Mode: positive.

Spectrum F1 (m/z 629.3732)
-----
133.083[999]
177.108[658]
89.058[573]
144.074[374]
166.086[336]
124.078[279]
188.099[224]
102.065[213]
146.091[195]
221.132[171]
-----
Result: Fragments with one fitting formula: 146.091 C5H12N3O2+, 89.058 C4H9O2+. Eluted at 4.7 min.

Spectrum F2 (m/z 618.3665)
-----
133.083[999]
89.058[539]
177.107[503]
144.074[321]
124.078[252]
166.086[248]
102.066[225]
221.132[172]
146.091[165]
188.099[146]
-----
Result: Composition C32H53NNaO9+; not identified further. This ion alone may not settle the call. Much of the strong signal is not assigned to this ion. Eluted at 4.7 min.

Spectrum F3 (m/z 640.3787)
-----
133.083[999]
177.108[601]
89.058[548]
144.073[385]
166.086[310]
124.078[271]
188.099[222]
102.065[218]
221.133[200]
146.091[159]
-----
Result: Fragments with one fitting formula: 146.091 C5H12N3O2+, 89.058 C4H9O2+. Eluted at 4.7 min.

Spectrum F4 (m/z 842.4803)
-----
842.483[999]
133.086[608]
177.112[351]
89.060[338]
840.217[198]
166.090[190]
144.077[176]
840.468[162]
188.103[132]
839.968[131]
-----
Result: Fragments with one fitting formula: 89.060 C4H9O2+. Eluted at 4.9 min.

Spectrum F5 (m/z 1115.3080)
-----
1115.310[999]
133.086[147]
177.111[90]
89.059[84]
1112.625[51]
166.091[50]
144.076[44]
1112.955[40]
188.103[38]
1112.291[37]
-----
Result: Fragments with one fitting formula: 89.059 C4H9O2+. Eluted at 4.9 min.

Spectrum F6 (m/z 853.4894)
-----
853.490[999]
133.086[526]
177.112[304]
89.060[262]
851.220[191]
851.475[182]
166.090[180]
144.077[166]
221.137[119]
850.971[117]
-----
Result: Fragments with one fitting formula: 89.060 C4H9O2+. Eluted at 4.9 min.

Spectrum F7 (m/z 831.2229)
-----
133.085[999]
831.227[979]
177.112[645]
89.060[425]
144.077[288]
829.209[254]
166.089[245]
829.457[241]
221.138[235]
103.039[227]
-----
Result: Fragments with one fitting formula: 89.060 C4H9O2+. Eluted at 4.9 min.

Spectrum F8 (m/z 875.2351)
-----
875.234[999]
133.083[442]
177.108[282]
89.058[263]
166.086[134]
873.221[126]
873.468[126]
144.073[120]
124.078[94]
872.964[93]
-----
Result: Fragments with one fitting formula: 124.078 C7H10NO+, 89.058 C4H9O2+. Eluted at 4.9 min.

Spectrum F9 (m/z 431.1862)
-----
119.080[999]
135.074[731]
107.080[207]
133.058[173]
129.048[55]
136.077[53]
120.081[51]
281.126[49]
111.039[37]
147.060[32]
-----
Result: Losses from the precursor: C12H20O10 to 107.080. Fragments with one fitting formula: 119.080 C4H11N2O2+, 107.080 C3H11N2O2+. Eluted at 5.7 min.

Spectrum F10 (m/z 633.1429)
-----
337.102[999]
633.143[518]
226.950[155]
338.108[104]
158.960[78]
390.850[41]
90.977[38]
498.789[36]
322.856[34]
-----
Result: Candidate ion formulas, none certain: C23H38O14PS2+, score 0.77. Top candidate: [M+H]+ of C23H37O14PS2. Eluted at 9.1 min.

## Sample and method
Species: Homo sapiens
Mass spectrometer: impact
Method: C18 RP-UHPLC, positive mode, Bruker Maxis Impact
Material: Urine
Clinical group: type 1 diabetes
Project: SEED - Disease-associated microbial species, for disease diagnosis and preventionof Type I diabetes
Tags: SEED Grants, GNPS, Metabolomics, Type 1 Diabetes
